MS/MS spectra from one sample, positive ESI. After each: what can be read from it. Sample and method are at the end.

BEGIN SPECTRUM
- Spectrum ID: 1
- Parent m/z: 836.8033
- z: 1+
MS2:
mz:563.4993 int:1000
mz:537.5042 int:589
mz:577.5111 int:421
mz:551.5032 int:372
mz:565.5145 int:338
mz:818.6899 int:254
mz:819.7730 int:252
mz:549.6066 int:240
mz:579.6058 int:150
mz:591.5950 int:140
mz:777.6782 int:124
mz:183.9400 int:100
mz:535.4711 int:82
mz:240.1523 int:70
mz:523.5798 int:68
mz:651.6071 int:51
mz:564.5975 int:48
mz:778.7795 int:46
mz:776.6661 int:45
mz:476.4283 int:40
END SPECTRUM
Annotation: Composition C53H106NO5+; not identified further. Elutes at 72.9 min.

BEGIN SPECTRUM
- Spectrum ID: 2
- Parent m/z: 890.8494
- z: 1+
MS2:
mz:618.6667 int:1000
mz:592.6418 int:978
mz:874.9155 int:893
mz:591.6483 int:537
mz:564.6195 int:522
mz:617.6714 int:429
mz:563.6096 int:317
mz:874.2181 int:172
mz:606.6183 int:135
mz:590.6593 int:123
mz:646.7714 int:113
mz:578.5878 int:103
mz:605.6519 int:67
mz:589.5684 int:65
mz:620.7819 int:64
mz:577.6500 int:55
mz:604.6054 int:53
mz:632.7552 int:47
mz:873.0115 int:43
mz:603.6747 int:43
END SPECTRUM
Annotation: Best ion formula, uncertain: C57H112NO5+. Elutes at 72.9 min.

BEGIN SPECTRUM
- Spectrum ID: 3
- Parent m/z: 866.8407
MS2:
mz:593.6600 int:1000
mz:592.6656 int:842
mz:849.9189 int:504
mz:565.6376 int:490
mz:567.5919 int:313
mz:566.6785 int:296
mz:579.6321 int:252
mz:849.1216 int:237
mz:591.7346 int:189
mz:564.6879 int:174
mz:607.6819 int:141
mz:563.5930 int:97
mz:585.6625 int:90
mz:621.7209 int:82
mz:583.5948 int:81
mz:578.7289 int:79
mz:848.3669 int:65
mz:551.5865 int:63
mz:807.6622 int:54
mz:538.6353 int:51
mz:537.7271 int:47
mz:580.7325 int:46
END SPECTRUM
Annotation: Best ion formula, uncertain: C55H110NO5+. The selected precursor is its M+2 isotope peak. Elutes at 72.9 min.

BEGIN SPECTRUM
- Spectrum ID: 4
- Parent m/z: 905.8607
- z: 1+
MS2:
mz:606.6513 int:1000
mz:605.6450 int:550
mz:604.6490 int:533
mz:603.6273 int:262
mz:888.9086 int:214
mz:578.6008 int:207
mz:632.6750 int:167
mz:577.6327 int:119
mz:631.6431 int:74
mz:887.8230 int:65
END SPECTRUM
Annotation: Best ion formula, uncertain: C57H113N2O5+. A better scan would help confirm this. Elutes at 73.0 min.

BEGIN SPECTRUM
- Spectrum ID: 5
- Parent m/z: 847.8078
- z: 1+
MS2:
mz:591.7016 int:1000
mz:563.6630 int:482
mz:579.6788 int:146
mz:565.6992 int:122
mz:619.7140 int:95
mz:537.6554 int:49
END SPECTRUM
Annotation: Best ion formula, uncertain: C55H107O5+. Another ion of the same compound would help confirm this. Elutes at 73.0 min.

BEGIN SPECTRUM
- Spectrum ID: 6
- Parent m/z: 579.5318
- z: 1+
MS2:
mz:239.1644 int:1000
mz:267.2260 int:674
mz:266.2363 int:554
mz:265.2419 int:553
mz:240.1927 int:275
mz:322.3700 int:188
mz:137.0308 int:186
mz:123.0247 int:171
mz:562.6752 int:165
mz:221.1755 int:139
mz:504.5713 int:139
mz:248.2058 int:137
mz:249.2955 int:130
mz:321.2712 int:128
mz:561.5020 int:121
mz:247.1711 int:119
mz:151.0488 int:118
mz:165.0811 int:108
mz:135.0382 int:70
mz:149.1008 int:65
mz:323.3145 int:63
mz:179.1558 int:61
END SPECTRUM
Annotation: Composition C37H71O4+; not identified further. A better scan would help confirm this. Elutes at 73.0 min.

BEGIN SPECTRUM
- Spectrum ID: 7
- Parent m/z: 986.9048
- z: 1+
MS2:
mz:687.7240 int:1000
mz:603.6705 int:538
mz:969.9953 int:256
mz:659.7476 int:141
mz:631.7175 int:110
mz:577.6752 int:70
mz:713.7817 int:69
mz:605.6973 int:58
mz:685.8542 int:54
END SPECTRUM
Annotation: Composition C63H120NO6+; not identified further. A better scan would help confirm this. Elutes at 73.0 min.

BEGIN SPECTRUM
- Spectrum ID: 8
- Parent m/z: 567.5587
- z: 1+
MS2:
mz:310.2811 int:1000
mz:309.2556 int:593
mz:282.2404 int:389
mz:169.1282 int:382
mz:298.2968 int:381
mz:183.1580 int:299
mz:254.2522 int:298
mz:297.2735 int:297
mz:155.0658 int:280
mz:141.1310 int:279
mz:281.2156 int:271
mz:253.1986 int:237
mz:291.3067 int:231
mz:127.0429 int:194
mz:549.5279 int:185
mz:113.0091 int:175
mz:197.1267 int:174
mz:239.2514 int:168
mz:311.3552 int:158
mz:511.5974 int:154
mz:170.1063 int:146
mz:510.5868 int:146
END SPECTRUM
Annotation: Best ion formula, uncertain: C39H71N2+. A better scan would help confirm this. Elutes at 73.1 min.

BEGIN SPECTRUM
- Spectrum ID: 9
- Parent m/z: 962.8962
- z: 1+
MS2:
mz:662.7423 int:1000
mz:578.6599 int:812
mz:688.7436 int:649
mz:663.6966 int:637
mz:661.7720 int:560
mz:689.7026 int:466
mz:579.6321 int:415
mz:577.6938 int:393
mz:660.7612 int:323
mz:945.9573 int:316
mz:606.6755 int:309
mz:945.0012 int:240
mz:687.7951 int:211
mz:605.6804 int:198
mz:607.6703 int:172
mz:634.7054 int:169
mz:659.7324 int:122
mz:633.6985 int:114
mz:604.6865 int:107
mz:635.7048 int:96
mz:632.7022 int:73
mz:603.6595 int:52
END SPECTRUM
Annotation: Best ion formula, uncertain: C61H118NO6+. The selected precursor is its M+2 isotope peak. Elutes at 73.1 min.

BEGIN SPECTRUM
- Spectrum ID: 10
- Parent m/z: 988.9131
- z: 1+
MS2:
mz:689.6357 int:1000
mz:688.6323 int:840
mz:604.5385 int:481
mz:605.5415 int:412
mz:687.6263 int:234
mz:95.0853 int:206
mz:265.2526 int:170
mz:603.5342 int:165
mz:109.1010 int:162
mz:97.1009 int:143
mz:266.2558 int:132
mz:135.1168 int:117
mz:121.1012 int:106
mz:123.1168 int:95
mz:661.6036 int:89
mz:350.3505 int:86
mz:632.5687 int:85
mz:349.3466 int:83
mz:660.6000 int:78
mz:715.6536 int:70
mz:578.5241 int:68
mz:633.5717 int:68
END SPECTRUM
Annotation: Best ion formula, uncertain: C63H120NO6+. The selected precursor is its M+2 isotope peak. Elutes at 73.1 min.

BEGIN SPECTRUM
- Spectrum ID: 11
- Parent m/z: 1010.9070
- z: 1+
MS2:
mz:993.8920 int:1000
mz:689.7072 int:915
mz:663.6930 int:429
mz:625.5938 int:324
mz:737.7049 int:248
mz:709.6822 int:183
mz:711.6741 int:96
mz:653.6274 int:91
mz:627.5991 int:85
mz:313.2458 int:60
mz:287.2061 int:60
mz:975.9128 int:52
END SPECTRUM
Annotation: Best ion formula, uncertain: C65H120NO6+. Elutes at 73.1 min.

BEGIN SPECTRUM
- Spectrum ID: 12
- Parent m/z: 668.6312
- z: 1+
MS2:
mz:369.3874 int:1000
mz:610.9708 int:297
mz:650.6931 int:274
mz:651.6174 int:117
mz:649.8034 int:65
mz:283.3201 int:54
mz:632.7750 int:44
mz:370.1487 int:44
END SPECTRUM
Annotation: Best ion formula, uncertain: C45H82NO2+. A better scan would help confirm this. Some main peaks are unassigned, so the spectrum may be mixed. Elutes at 73.2 min.

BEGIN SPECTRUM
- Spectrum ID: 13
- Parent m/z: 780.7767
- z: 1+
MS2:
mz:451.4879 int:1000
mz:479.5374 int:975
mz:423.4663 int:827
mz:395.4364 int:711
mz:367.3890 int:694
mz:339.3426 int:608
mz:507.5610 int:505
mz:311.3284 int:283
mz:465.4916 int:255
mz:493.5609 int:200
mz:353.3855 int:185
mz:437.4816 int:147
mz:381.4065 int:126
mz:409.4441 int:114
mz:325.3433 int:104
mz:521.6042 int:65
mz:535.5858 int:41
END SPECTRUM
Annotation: Best ion formula, uncertain: C50H102NO4+. Elutes at 73.2 min.

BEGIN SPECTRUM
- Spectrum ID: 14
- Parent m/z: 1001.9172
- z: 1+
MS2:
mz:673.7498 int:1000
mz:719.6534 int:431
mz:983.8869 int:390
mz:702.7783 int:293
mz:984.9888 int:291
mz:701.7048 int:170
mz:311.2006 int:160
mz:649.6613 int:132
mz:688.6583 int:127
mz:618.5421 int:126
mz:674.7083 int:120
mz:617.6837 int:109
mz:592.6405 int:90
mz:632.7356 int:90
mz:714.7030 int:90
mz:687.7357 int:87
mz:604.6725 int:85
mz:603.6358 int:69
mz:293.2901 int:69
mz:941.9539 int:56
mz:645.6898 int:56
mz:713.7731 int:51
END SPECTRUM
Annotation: Best ion formula, uncertain: C63H121N2O6+. Another ion of the same compound would help confirm this. Elutes at 73.2 min.

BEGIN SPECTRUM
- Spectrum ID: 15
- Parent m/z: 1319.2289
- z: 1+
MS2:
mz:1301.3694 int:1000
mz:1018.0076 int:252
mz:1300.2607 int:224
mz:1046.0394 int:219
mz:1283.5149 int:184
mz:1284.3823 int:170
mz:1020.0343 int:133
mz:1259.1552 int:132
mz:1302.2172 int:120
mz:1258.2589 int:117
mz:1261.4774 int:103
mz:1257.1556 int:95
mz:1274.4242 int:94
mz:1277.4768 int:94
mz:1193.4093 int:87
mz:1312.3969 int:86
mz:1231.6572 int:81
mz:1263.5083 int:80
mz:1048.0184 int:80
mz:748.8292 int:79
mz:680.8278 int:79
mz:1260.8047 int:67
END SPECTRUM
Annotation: Best ion formula, uncertain: C90H160NO4+. Another ion of the same compound would help confirm this. Elutes at 73.2 min.

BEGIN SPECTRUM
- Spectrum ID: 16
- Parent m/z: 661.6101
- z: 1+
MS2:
mz:661.6129 int:1000 = precursor
mz:95.0853 int:437 = C7H11+
mz:109.1011 int:324 = C8H13+
mz:97.1010 int:257 = C7H13+
mz:123.1168 int:179 = C9H15+
mz:121.1012 int:158 = C9H13+
mz:135.1169 int:155 = C10H15+
mz:111.1167 int:138 = C8H15+
mz:265.2528 int:102 = C18H33O+
mz:137.1326 int:91 = C10H17+
mz:149.1326 int:86 = C11H17+
mz:349.3462 int:60 = C24H45O+
mz:107.0854 int:54 = C8H11+
mz:247.2421 int:48 = C18H31+
mz:151.1483 int:42 = C11H19+
mz:93.0696 int:41 = C7H9+
mz:125.1325 int:41 = C9H17+
mz:163.1484 int:36 = C12H19+
mz:239.2366 int:32 = C16H31O+
mz:165.1638 int:28 = C12H21+
mz:237.2214 int:24 = C16H29O+
mz:331.3368 int:22 = C24H43+
END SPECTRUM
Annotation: Best ion formula, uncertain: C43H81O4+. (p = 0.56). Elutes at 73.3 min.

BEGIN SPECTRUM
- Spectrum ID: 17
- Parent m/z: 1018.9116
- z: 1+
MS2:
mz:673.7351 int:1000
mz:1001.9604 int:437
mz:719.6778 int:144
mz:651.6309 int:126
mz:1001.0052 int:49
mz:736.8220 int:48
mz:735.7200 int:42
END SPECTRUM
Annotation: Best ion formula, uncertain: C67H120NO5+. A better scan would help confirm this. Elutes at 73.3 min.

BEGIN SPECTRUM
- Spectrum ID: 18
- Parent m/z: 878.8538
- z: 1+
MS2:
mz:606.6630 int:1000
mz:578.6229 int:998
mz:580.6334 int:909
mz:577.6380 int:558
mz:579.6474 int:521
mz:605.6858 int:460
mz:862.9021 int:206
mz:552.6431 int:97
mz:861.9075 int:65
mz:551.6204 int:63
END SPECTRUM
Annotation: Best ion formula, uncertain: C56H112NO5+. A better scan would help confirm this. Elutes at 73.3 min.

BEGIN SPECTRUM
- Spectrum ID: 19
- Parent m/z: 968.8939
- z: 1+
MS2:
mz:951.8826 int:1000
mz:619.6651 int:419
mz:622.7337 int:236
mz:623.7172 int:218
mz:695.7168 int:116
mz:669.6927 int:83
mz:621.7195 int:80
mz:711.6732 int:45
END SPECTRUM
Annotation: Best ion formula, uncertain: C63H118NO5+. A better scan would help confirm this. Elutes at 73.3 min.

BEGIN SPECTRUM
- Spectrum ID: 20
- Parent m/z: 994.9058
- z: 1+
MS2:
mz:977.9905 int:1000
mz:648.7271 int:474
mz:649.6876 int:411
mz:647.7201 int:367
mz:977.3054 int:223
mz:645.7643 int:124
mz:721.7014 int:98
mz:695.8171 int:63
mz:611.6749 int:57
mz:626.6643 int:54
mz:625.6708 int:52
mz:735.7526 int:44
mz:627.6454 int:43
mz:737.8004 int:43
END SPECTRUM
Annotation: Best ion formula, uncertain: C65H118NO5+. The selected precursor is its M+2 isotope peak. Elutes at 73.3 min.

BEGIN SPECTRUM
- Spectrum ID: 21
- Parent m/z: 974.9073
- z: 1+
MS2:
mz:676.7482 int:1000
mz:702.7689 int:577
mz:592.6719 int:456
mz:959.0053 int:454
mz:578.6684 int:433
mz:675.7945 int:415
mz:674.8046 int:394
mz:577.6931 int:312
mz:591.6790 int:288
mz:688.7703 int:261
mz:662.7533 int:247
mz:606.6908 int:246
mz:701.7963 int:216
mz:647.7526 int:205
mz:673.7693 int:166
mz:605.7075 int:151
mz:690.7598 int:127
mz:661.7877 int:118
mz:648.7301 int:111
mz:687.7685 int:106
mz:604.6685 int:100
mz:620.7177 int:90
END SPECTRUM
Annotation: Best ion formula, uncertain: C62H120NO6+. Elutes at 73.4 min.

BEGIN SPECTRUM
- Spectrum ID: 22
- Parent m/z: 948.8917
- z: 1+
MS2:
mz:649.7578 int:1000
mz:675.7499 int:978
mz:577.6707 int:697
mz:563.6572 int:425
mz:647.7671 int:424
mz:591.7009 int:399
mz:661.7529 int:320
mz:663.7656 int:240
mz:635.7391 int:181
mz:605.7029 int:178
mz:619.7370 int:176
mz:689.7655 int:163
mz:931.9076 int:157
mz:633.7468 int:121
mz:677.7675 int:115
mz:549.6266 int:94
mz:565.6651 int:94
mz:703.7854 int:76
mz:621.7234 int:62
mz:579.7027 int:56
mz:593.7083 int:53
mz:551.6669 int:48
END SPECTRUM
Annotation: Best ion formula, uncertain: C60H118NO6+. A better scan would help confirm this. Elutes at 73.4 min.

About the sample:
Organism or sample type: Homo sapiens
Acquired on: LTQ Orbitrap Velos
Preparation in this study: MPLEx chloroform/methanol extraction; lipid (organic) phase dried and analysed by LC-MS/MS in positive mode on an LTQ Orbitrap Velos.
Treatment: mock infection
Method: lipidomics, positive mode
Material: Calu-3 2B4 cells
Time: 3 hours
Study: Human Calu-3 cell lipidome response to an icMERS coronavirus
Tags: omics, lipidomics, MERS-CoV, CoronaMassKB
